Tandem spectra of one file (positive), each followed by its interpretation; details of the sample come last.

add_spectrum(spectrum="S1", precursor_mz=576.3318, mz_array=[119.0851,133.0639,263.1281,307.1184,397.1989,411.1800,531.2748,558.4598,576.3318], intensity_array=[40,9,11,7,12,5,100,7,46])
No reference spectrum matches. Ranked ion formulas (unconfirmed): C35H46NO6+ 0.45. Precursor loses C2H7N to 531.2748. By mass alone: 119.0851 C9H11+. tR 184 s.

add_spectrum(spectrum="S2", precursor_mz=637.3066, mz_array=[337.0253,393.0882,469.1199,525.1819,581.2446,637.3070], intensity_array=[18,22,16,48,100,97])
Tentative composition C33H51O8P2+. Another ion of the same compound would help confirm this. tR 163 s.
Peak formulas, by exact mass: 393.0882 = C15H23O8P2+; 469.1199 = C21H27O8P2+ (loss of C12H24); 525.1819 = C25H35O8P2+ (loss of C8H16); 581.2446 = C29H43O8P2+ (loss of C4H8); 637.3070 = C33H51O8P2+ (precursor)

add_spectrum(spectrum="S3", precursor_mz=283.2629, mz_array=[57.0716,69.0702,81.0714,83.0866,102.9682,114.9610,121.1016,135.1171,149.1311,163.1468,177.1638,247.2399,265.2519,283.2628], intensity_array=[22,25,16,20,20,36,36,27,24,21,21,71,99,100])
Composition C18H35O2+; not identified further. This scan alone may not settle the call. tR 185 s.

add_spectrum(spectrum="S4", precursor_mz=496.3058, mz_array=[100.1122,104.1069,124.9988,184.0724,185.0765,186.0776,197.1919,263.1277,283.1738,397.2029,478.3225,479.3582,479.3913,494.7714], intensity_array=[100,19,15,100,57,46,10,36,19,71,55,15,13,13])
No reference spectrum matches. No confident formula. By mass alone: 104.1069 C5H14NO+, 100.1122 C6H14N+. Often a marker: 104.1069 (choline); isomers are possible. tR 69 s.

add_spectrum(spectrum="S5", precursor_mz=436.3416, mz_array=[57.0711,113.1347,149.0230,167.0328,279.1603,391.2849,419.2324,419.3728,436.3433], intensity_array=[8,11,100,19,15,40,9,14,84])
Ion C26H46NO4+, likely [M+NH4]+ of C26H42O4; structure open. Likely class: Benzene and substituted derivatives. This scan alone may not settle the call. tR 210 s.
Peak formulas, by exact mass: 149.0230 = C8H5O3+; 279.1603 = C16H23O4+ (loss of C10H23N); 391.2849 = C24H39O4+ (loss of C2H7N); 436.3433 = C26H46NO4+ (precursor)

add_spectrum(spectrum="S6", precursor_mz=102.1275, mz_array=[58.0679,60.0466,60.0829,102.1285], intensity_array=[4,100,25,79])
Tentative composition C6H16N+. tR 198 s.

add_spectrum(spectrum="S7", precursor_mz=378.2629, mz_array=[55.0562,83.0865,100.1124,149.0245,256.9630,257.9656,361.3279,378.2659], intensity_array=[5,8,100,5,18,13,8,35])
Ion C22H36NO4+, likely [M+H]+ of C22H35NO4; structure open. Likely class: Benzene and substituted derivatives. This scan alone may not settle the call. tR 214 s.
Peak formulas, by exact mass: 83.0865 = C6H11+; 100.1124 = C6H14N+; 378.2659 = C22H36NO4+ (precursor)
Possible structures for C22H35NO4 [M+H]+ (probability): CCCCCCCCOC(=O)c1ccccc1C(=O)OCCN(CC)CC (0.12); not listed (0.88)

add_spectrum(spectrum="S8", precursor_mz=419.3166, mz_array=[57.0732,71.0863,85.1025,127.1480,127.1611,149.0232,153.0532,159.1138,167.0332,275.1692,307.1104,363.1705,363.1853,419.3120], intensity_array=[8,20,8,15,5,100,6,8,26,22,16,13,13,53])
Composition C26H43O4+; not identified further. Likely class: Benzene and substituted derivatives. This scan alone may not settle the call. tR 265 s.
Peak formulas, by exact mass: 71.0863 = C5H11+; 127.1480 = C9H19+; 149.0232 = C8H5O3+; 167.0332 = C8H7O4+; 419.3120 = C26H43O4+ (precursor)

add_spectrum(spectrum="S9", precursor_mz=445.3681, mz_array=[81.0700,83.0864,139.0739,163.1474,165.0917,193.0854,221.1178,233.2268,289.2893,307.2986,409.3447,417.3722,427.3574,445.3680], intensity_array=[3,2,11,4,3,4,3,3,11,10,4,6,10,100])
Composition C29H49O3+; not identified further. tR 306 s.
Peak formulas, by exact mass: 81.0700 = C6H9+; 83.0864 = C6H11+; 163.1474 = C12H19+; 165.0917 = C10H13O2+; 193.0854 = C11H13O3+; 221.1178 = C13H17O3+; 233.2268 = C17H29+; 289.2893 = C21H37+ (loss of C8H12O3); 307.2986 = C21H39O+ (loss of C8H10O2); 409.3447 = C29H45O+ (loss of 2 H2O); 417.3722 = C28H49O2+ (loss of CO); 427.3574 = C29H47O2+ (loss of H2O); 445.3680 = C29H49O3+ (precursor)
Possible structures for C29H48O3 [M+H]+ (probability): CC(=CCC1=C(C)C(=O)C2(C)OC2(C)C1=O)CCCC(C)CCCC(C)CCCC(C)C (0.06); Cc1c(C)c2c(c(C=O)c1O)CCC(C)(CCCC(C)CCCC(C)CCCC(C)C)O2 (0.04); not listed (0.90)

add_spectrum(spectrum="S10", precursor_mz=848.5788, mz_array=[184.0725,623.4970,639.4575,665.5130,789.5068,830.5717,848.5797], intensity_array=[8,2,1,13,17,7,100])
Probably PC 38:4;O, C46H84NO9P, as [M+Na]+. tR 311 s.
Peak formulas, by exact mass: 789.5068 = C43H75NaO9P+ (loss of C3H9N); 848.5797 = C46H84NNaO9P+ (precursor)

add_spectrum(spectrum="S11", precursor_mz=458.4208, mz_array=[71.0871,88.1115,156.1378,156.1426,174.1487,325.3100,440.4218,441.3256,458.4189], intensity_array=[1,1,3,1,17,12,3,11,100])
Tentative composition C27H56NO4+. tR 317 s.
Peak formulas, by exact mass: 88.1115 = C5H14N+; 156.1378 = C9H18NO+; 174.1487 = C9H20NO2+; 325.3100 = C21H41O2+ (loss of C6H15NO2); 458.4189 = C27H56NO4+ (precursor)

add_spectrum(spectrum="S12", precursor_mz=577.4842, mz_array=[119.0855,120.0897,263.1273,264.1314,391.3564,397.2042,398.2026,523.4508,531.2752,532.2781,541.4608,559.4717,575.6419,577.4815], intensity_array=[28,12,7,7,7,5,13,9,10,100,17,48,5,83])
Tentative composition C36H65O5+. This scan alone may not settle the call. tR 181 s.

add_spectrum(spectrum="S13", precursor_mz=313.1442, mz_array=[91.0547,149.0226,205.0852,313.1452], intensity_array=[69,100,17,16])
[M+H]+ of C19H20O4; probably Benzyl butyl phthalate, CCCCOC(=O)c1ccccc1C(=O)OCc1ccccc1 or a near isomer. Likely class: Benzene and substituted derivatives. tR 205 s.
Peak formulas, by exact mass: 91.0547 = C7H7+; 149.0226 = C8H5O3+ (loss of C11H16O); 205.0852 = C12H13O3+ (loss of C7H8O); 313.1452 = C19H21O4+ (precursor)
Possible structures for C19H20O4 [M+H]+ (probability): Benzyl butyl phthalate, CCCCOC(=O)c1ccccc1C(=O)OCc1ccccc1 (0.45); not listed (0.55)

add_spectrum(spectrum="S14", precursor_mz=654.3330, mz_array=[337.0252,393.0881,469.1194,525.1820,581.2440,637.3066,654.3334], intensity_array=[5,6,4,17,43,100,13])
[M+NH4]+ of C33H50O8P2; best candidate, uncertain: CC(C)(C)c1ccc(OP2(=O)OCC3(CO2)COP(=O)(Oc2ccc(C(C)(C)C)cc2C(C)(C)C)OC3)c(C(C)(C)C)c1. tR 163 s.
Peak formulas, by exact mass: 393.0881 = C15H23O8P2+; 469.1194 = C21H27O8P2+ (loss of C12H27N); 525.1820 = C25H35O8P2+ (loss of C8H19N); 581.2440 = C29H43O8P2+ (loss of C4H11N); 637.3066 = C33H51O8P2+ (loss of NH3); 654.3334 = C33H54NO8P2+ (precursor)
Possible structures for C33H50O8P2 [M+NH4]+ (probability): CC(C)(C)c1ccc(OP2(=O)OCC3(CO2)COP(=O)(Oc2ccc(C(C)(C)C)cc2C(C)(C)C)OC3)c(C(C)(C)C)c1 (0.63); not listed (0.37)

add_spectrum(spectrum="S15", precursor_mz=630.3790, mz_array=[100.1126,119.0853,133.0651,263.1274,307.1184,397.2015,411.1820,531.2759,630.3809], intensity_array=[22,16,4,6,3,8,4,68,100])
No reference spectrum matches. Ranked ion formulas (unconfirmed): C39H52NO6+ 0.48. By mass alone: 119.0853 C9H11+, 100.1126 C6H14N+. tR 172 s.

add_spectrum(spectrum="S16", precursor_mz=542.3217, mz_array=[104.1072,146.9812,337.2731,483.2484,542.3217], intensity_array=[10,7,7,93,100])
Ion C26H50NNaO7P+, likely [M+Na]+ of C26H50NO7P; structure open. tR 81 s.
Peak formulas, by exact mass: 104.1072 = C5H14NO+; 146.9812 = C2H5NaO4P+; 483.2484 = C23H41NaO7P+ (loss of C3H9N); 542.3217 = C26H50NNaO7P+ (precursor)

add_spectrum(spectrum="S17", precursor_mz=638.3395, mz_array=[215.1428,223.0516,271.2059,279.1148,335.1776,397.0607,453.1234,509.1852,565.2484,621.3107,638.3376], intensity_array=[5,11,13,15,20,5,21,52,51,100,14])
Tentative composition C33H54NO7P2+. tR 288 s.
Peak formulas, by exact mass: 215.1428 = C15H19O+; 223.0516 = C11H12O3P+; 271.2059 = C19H27O+; 279.1148 = C15H20O3P+; 397.0607 = C17H19O7P2+; 453.1234 = C21H27O7P2+ (loss of C12H27N); 509.1852 = C25H35O7P2+ (loss of C8H19N); 565.2484 = C29H43O7P2+ (loss of C4H11N); 621.3107 = C33H51O7P2+ (loss of NH3); 638.3376 = C33H54NO7P2+ (precursor)
Possible structures for C33H50O7P2 [M+NH4]+ (probability): CC(C)(C)c1ccc(OP2OCC3(CO2)COP(=O)(Oc2ccc(C(C)(C)C)cc2C(C)(C)C)OC3)c(C(C)(C)C)c1 (0.39); not listed (0.61)

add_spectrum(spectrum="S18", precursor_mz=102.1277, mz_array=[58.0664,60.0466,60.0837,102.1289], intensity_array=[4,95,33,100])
Tentative composition C6H16N+. tR 218 s.

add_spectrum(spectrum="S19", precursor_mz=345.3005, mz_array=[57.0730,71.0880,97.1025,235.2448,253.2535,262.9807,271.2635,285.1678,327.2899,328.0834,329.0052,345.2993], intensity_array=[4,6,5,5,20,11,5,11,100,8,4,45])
A weak lead: MG 17:0, C20H40O4, [M+H]+. This scan alone may not settle the call. tR 198 s.
Peak formulas, by exact mass: 253.2535 = C17H33O+ (loss of C3H8O3); 271.2635 = C17H35O2+ (loss of C3H6O2); 327.2899 = C20H39O3+ (loss of H2O); 345.2993 = C20H41O4+ (precursor)

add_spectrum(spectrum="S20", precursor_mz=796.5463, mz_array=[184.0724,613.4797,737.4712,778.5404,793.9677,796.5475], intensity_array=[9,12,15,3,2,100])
Probably PC 34:2;O, C42H80NO9P, as [M+Na]+. This scan alone may not settle the call. tR 276 s.
Peak formulas, by exact mass: 737.4712 = C39H71NaO9P+ (loss of C3H9N); 796.5475 = C42H80NNaO9P+ (precursor)

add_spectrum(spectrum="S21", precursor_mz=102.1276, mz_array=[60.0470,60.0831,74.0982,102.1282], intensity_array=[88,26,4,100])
Tentative composition C6H16N+. tR 70 s.

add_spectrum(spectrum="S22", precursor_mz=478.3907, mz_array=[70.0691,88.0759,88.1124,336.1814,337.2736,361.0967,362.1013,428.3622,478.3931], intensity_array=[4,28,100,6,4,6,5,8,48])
Tentative composition C29H52NO4+. This scan alone may not settle the call. tR 307 s.
Peak formulas, by exact mass: 88.0759 = C4H10NO+; 88.1124 = C5H14N+; 337.2736 = C21H37O3+ (loss of C8H15NO); 478.3931 = C29H52NO4+ (precursor)

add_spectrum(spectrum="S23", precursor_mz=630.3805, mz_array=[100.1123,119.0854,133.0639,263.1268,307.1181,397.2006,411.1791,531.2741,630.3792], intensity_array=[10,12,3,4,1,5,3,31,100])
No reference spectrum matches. Ranked ion formulas (unconfirmed): C39H52NO6+ 0.40. By mass alone: 119.0854 C9H11+, 100.1123 C6H14N+. tR 126 s.

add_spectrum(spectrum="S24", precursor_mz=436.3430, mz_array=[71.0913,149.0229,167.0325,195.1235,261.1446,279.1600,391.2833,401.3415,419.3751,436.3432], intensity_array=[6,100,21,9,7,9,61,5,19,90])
Tentative composition C26H46NO4+. The call may need more than this one scan. tR 220 s.
Peak formulas, by exact mass: 149.0229 = C8H5O3+; 279.1600 = C16H23O4+ (loss of C10H23N); 391.2833 = C24H39O4+ (loss of C2H7N); 436.3432 = C26H46NO4+ (precursor)

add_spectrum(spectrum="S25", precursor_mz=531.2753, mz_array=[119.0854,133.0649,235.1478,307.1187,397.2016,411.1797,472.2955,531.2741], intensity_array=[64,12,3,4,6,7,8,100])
Tentative composition C33H39O6+. Another ion of the same compound would help confirm this. tR 140 s.
Peak formulas, by exact mass: 119.0854 = C9H11+; 133.0649 = C9H9O+; 235.1478 = C18H19+; 307.1187 = C16H19O6+; 397.2016 = C24H29O5+ (loss of C9H10O); 411.1797 = C24H27O6+ (loss of C9H12); 531.2741 = C33H39O6+ (precursor)

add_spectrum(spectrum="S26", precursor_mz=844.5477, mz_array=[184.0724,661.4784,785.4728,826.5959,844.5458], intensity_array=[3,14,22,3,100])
Probably PC 38:6;O, C46H80NO9P, as [M+Na]+. tR 277 s.
Peak formulas, by exact mass: 785.4728 = C43H71NaO9P+ (loss of C3H9N); 844.5458 = C46H80NNaO9P+ (precursor)

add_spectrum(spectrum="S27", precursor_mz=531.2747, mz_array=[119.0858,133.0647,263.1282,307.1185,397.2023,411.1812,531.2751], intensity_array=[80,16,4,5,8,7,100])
Tentative composition C33H39O6+. Another ion of the same compound would help confirm this. tR 183 s.
Peak formulas, by exact mass: 119.0858 = C9H11+; 133.0647 = C9H9O+; 263.1282 = C15H19O4+; 307.1185 = C16H19O6+; 397.2023 = C24H29O5+ (loss of C9H10O); 411.1812 = C24H27O6+ (loss of C9H12); 531.2751 = C33H39O6+ (precursor)

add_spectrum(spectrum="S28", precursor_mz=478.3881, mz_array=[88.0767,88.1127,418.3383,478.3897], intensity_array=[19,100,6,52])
Composition C29H52NO4+; not identified further. This scan alone may not settle the call. tR 206 s.
Peak formulas, by exact mass: 88.0767 = C4H10NO+; 88.1127 = C5H14N+; 478.3897 = C29H52NO4+ (precursor)

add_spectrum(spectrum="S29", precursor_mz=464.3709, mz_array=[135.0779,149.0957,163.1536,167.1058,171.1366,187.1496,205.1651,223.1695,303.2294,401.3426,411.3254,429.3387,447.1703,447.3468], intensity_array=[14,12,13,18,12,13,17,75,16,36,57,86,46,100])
Tentative composition C28H50NO4+. This scan alone may not settle the call. tR 88 s.
Peak formulas, by exact mass: 149.0957 = C10H13O+; 167.1058 = C10H15O2+; 223.1695 = C14H23O2+; 401.3426 = C27H45O2+ (loss of CH5NO2); 411.3254 = C28H43O2+ (loss of 2 H2O + NH3); 429.3387 = C28H45O3+ (loss of H2O + NH3); 447.3468 = C28H47O4+ (loss of NH3)

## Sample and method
Preparation in this study: Serum lipid extraction.
This injection: method: LC-QTOF positive mode; run type: pooled QC
Dataset: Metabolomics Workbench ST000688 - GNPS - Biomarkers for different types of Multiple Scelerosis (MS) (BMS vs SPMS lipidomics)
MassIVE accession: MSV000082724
